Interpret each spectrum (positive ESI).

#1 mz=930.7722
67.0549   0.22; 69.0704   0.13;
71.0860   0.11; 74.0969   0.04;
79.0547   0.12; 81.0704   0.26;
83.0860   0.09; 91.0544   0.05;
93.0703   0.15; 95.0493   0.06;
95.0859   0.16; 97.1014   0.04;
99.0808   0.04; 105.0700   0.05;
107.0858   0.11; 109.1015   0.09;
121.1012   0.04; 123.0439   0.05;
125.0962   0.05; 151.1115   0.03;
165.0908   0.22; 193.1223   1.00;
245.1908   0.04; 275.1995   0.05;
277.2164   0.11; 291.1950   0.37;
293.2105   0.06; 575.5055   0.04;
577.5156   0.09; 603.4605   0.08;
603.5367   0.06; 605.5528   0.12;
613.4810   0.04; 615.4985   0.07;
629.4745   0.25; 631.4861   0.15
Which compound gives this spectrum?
Low-mass fragments fit 109.1015 C8H13+, 107.0858 C8H11+, 105.0700 C8H9+, 95.0859 C7H11+, 95.0493 C6H7O+, 93.0703 C7H9+, 91.0544 C7H7+, 83.0860 C6H11+, 81.0704 C6H9+, 79.0547 C6H7+, 71.0860 C5H11+, 69.0704 C5H9+, 67.0549 C5H7+. RT 4.9 min.

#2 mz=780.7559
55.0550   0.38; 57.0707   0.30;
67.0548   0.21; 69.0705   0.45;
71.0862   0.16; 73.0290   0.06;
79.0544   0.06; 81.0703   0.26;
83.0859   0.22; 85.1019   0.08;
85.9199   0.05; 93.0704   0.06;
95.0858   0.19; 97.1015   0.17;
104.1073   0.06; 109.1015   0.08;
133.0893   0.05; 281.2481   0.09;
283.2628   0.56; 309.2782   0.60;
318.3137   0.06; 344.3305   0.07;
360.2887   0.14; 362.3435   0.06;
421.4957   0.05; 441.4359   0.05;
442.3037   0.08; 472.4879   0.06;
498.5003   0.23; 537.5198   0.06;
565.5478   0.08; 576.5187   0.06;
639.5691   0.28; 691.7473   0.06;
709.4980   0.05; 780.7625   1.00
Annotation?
Low-mass fragments fit 109.1015 C8H13+, 104.1073 C5H14NO+, 97.1015 C7H13+, 95.0858 C7H11+, 93.0704 C7H9+, 85.1019 C6H13+, 83.0859 C6H11+, 81.0703 C6H9+, 79.0544 C6H7+, 73.0290 C3H5O2+, 71.0862 C5H11+, 69.0705 C5H9+, 67.0548 C5H7+, 57.0707 C4H9+, 55.0550 C4H7+. RT 4.9 min.

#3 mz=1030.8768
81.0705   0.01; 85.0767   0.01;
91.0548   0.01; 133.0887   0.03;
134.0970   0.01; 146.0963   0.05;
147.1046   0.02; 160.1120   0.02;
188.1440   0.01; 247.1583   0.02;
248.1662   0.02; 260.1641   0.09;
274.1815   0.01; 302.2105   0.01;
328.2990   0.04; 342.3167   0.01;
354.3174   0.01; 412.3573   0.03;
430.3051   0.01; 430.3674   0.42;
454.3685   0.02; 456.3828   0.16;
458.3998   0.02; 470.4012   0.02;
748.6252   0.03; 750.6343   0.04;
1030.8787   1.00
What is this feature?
Best ion formula, uncertain: C67H116NO6+. RT 5.0 min.
Peaks:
  160.1120 C11H14N+
  412.3573 C28H46NO+
  454.3685 C30H48NO2+
  458.3998 C30H52NO2+
  470.4012 C31H52NO2+
  748.6252 C49H82NO4+
  1030.8787 C67H116NO6+ (precursor)

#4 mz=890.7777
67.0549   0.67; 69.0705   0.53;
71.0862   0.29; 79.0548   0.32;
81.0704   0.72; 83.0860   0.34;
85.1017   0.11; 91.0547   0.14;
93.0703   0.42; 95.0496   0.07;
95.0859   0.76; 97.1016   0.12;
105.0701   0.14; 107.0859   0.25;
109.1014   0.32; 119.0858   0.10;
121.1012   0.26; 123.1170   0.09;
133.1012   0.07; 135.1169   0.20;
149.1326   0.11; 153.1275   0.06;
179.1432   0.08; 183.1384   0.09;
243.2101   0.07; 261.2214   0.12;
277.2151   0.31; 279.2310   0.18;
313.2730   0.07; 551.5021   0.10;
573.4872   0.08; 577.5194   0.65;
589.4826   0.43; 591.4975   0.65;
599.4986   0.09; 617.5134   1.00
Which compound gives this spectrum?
Best ion formula, uncertain: C55H104NO7+. RT 5.3 min.
Peaks:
  67.0549 C5H7+
  69.0705 C5H9+
  71.0862 C5H11+
  79.0548 C6H7+
  81.0704 C6H9+
  83.0860 C6H11+
  85.1017 C6H13+
  91.0547 C7H7+
  93.0703 C7H9+
  95.0496 C6H7O+
  95.0859 C7H11+
  97.1016 C7H13+
  105.0701 C8H9+
  107.0859 C8H11+
  109.1014 C8H13+
  119.0858 C9H11+
  121.1012 C9H13+
  123.1170 C9H15+
  133.1012 C10H13+
  135.1169 C10H15+
  149.1326 C11H17+
  153.1275 C10H17O+
  179.1432 C12H19O+
  183.1384 C11H19O2+
  261.2214 C18H29O+
  573.4872 C37H65O4+
  577.5194 C37H69O4+
  589.4826 C37H65O5+
  591.4975 C37H67O5+
  617.5134 C39H69O5+

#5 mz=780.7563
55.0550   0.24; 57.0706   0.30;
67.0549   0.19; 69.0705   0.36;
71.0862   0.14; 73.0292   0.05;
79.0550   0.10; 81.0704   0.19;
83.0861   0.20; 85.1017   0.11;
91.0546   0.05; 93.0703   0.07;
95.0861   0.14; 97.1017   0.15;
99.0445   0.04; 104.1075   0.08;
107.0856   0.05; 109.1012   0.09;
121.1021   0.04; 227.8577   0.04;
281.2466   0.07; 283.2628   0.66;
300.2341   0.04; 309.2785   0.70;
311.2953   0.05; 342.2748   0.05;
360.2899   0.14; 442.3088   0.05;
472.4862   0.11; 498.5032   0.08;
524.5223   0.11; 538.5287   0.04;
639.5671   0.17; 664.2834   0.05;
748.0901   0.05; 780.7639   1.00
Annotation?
Low-mass fragments fit 121.1021 C9H13+, 109.1012 C8H13+, 107.0856 C8H11+, 104.1075 C5H14NO+, 99.0445 C5H7O2+, 97.1017 C7H13+, 95.0861 C7H11+, 93.0703 C7H9+, 91.0546 C7H7+, 85.1017 C6H13+, 83.0861 C6H11+, 81.0704 C6H9+, 79.0550 C6H7+, 73.0292 C3H5O2+, 71.0862 C5H11+, 69.0705 C5H9+, 67.0549 C5H7+, 57.0706 C4H9+, 55.0550 C4H7+. RT 5.3 min.

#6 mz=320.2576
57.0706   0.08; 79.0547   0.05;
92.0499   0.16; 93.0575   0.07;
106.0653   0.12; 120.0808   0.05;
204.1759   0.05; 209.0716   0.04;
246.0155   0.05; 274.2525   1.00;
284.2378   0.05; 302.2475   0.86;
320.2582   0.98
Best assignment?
Ion C20H34NO2+, likely [M+H]+ of C20H33NO2; structure open. Estimated probability 0.98. RT 5.3 min.
Peaks:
  57.0706 C4H9+
  79.0547 C6H7+
  92.0499 C6H6N+
  106.0653 C7H8N+
  120.0808 C8H10N+
  204.1759 C14H22N+ loss of C6H12O2
  284.2378 C20H30N+ loss of 2 H2O
  302.2475 C20H32NO+ loss of H2O
  320.2582 C20H34NO2+ (precursor)

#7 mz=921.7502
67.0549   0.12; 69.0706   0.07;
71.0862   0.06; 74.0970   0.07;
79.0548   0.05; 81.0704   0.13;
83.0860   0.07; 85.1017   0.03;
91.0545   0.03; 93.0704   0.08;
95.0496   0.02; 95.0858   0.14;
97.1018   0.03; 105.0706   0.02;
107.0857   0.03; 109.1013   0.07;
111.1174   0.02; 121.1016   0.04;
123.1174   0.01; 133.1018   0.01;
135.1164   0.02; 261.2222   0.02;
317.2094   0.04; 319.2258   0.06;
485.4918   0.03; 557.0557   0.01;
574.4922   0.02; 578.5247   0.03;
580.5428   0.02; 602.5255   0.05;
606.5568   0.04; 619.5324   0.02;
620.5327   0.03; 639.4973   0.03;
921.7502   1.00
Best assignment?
Best ion formula, uncertain: C57H102NaO7+. RT 5.4 min.
Peaks:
  67.0549 C5H7+
  69.0706 C5H9+
  71.0862 C5H11+
  79.0548 C6H7+
  81.0704 C6H9+
  83.0860 C6H11+
  85.1017 C6H13+
  91.0545 C7H7+
  93.0704 C7H9+
  95.0496 C6H7O+
  95.0858 C7H11+
  97.1018 C7H13+
  105.0706 C8H9+
  107.0857 C8H11+
  109.1013 C8H13+
  111.1174 C8H15+
  121.1016 C9H13+
  123.1174 C9H15+
  133.1018 C10H13+
  135.1164 C10H15+
  261.2222 C18H29O+
  317.2094 C18H30NaO3+
  319.2258 C18H32NaO3+
  619.5324 C39H71O5+
  639.4973 C39H68NaO5+
  921.7502 C57H102NaO7+ (precursor)

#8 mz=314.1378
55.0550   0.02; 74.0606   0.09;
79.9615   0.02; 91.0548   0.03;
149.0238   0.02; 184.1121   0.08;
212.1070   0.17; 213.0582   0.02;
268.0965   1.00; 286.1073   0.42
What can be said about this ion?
Likely Coumarin 314, CCOC(=O)c1cc2cc3c4c(c2oc1=O)CCCN4CCC3 (C18H19NO4, [M+H]+). Estimated probability 0.90. RT 5.4 min.
Possible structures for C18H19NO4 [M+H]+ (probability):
  Coumarin 314, CCOC(=O)c1cc2cc3c4c(c2oc1=O)CCCN4CCC3, p=90%
  other, p=10%
Peaks:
  74.0606 C3H8NO+
  184.1121 C13H14N+ loss of C5H6O4
  212.1070 C14H14NO+ loss of C4H6O3
  268.0965 C16H14NO3+ loss of C2H6O
  286.1073 C16H16NO4+ loss of C2H4

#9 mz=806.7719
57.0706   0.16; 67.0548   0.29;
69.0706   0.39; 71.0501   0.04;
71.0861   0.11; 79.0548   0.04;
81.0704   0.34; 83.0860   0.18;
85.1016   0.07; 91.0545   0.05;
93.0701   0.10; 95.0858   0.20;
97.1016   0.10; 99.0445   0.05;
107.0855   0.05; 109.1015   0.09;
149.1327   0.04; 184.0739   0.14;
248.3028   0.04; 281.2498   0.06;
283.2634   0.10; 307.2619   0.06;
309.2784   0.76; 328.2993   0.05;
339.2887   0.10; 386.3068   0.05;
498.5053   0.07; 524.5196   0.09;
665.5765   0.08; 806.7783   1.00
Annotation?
Low-mass fragments fit 149.1327 C11H17+, 109.1015 C8H13+, 107.0855 C8H11+, 99.0445 C5H7O2+, 97.1016 C7H13+, 95.0858 C7H11+, 93.0701 C7H9+, 91.0545 C7H7+, 85.1016 C6H13+, 83.0860 C6H11+, 81.0704 C6H9+, 79.0548 C6H7+, 71.0861 C5H11+, 71.0501 C4H7O+, 69.0706 C5H9+, 67.0548 C5H7+, 57.0706 C4H9+. RT 5.4 min.

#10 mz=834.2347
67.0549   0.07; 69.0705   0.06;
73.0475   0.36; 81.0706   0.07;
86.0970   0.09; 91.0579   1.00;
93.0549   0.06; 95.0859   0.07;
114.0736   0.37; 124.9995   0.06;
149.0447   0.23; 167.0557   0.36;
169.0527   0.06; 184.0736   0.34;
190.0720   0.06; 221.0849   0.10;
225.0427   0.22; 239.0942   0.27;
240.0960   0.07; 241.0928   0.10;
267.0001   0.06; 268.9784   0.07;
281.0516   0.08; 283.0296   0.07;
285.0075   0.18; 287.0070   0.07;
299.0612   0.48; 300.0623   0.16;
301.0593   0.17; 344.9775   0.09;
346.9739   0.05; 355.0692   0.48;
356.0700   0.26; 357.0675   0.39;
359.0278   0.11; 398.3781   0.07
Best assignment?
Likely siloxane background ion. Estimated probability 0.95. RT 5.5 min.

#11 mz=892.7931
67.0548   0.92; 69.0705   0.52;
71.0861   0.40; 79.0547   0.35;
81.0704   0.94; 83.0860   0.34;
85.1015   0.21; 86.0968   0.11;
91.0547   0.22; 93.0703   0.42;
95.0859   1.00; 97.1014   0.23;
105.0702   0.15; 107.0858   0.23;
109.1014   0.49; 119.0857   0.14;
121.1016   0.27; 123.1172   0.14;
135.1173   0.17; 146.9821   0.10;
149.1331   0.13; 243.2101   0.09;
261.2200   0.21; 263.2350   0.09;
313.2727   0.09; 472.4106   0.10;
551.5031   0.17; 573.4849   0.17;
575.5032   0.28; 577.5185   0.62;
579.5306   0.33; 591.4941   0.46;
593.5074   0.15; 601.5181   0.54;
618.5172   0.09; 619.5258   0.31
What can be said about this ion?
Best ion formula, uncertain: C55H106NO7+. RT 5.5 min.
Peaks:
  67.0548 C5H7+
  69.0705 C5H9+
  71.0861 C5H11+
  79.0547 C6H7+
  81.0704 C6H9+
  83.0860 C6H11+
  85.1015 C6H13+
  91.0547 C7H7+
  93.0703 C7H9+
  95.0859 C7H11+
  97.1014 C7H13+
  105.0702 C8H9+
  107.0858 C8H11+
  109.1014 C8H13+
  119.0857 C9H11+
  121.1016 C9H13+
  123.1172 C9H15+
  135.1173 C10H15+
  149.1331 C11H17+
  551.5031 C35H67O4+
  575.5032 C37H67O4+
  577.5185 C37H69O4+

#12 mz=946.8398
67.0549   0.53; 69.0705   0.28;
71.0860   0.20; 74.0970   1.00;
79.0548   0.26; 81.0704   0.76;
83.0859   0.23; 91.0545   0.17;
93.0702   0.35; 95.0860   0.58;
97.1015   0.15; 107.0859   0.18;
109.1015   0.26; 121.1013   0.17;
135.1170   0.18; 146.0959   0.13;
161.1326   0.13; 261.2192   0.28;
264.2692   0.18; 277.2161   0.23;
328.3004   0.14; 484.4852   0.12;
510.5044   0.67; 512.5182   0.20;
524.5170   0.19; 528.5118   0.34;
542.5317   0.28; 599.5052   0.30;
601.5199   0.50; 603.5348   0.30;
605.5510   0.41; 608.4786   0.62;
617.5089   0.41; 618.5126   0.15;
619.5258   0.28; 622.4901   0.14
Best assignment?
Low-mass fragments fit 161.1326 C12H17+, 135.1170 C10H15+, 121.1013 C9H13+, 109.1015 C8H13+, 107.0859 C8H11+, 97.1015 C7H13+, 95.0860 C7H11+, 93.0702 C7H9+, 91.0545 C7H7+, 83.0859 C6H11+, 81.0704 C6H9+, 79.0548 C6H7+, 74.0970 C4H12N+, 71.0860 C5H11+, 69.0705 C5H9+, 67.0549 C5H7+. RT 5.5 min.

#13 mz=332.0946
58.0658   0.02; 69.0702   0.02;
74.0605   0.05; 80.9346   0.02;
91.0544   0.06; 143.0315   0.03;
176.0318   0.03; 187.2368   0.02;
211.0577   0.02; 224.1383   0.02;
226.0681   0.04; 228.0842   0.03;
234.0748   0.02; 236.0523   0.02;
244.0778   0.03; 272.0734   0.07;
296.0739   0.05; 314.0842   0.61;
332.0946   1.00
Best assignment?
Tentatively N-acetylneuraminate, CC(=O)NC1C(O)CC(O)(C(=O)O)OC1C(O)C(O)CO (C11H19NO9, [M+Na]+). RT 5.6 min.

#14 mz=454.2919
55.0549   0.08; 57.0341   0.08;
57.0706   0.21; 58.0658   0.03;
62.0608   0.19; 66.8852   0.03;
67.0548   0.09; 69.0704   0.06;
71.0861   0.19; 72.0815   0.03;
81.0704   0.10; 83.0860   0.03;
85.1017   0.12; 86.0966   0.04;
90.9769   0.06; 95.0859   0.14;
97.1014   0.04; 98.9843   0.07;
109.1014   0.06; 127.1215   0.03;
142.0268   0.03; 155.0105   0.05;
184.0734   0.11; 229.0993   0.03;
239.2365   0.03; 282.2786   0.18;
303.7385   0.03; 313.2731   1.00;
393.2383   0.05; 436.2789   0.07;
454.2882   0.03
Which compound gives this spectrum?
The ion is C21H45NO7P+. RT 5.7 min.

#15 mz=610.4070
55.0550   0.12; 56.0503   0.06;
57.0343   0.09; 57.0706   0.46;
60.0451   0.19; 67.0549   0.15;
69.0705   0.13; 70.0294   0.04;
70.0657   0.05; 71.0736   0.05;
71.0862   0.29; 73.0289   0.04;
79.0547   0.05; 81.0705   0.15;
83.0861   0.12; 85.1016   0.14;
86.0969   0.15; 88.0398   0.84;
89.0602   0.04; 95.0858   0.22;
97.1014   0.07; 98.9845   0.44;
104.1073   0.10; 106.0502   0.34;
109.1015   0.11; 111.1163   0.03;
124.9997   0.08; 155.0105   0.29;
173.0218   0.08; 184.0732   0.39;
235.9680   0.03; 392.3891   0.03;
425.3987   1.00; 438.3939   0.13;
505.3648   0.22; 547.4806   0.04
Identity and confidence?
A weak lead: LPS 24:0, C30H60NO9P, [M+H]+. Estimated probability 0.53. RT 5.7 min.
Peaks:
  55.0550 C4H7+
  56.0503 C3H6N+
  57.0343 C3H5O+
  57.0706 C4H9+
  60.0451 C2H6NO+
  67.0549 C5H7+
  69.0705 C5H9+
  70.0294 C3H4NO+
  70.0657 C4H8N+
  71.0862 C5H11+
  79.0547 C6H7+
  81.0705 C6H9+
  83.0861 C6H11+
  85.1016 C6H13+
  86.0969 C5H12N+
  88.0398 C3H6NO2+
  95.0858 C7H11+
  97.1014 C7H13+
  98.9845 H4O4P+
  104.1073 C5H14NO+
  106.0502 C3H8NO3+
  109.1015 C8H13+
  124.9997 C2H6O4P+
  155.0105 C3H8O5P+
  173.0218 C3H10O6P+
  184.0732 C5H15NO4P+
  425.3987 C27H53O3+ loss of C3H8NO6P
  438.3939 C27H52NO3+ loss of C3H9O6P
  505.3648 C27H54O6P+ loss of C3H7NO3

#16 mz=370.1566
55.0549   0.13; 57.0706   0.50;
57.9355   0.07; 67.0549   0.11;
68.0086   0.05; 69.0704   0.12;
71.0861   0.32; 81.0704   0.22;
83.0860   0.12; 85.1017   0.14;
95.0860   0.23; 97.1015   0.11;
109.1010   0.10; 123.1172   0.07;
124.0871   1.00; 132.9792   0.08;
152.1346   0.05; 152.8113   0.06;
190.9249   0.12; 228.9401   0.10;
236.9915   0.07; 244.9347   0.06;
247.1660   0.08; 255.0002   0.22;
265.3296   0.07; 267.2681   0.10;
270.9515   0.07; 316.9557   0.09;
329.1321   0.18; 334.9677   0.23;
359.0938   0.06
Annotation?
Low-mass fragments fit 124.0871 C6H10N3+, 123.1172 C9H15+, 109.1010 C8H13+, 97.1015 C7H13+, 95.0860 C7H11+, 85.1017 C6H13+, 83.0860 C6H11+, 81.0704 C6H9+, 71.0861 C5H11+, 69.0704 C5H9+, 67.0549 C5H7+, 57.0706 C4H9+, 55.0549 C4H7+. RT 5.8 min.

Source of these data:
Acquired on: Q Exactive Plus
Sample: run type: standard; method: C8 column, positive mode, Q Exactive Plus
Study: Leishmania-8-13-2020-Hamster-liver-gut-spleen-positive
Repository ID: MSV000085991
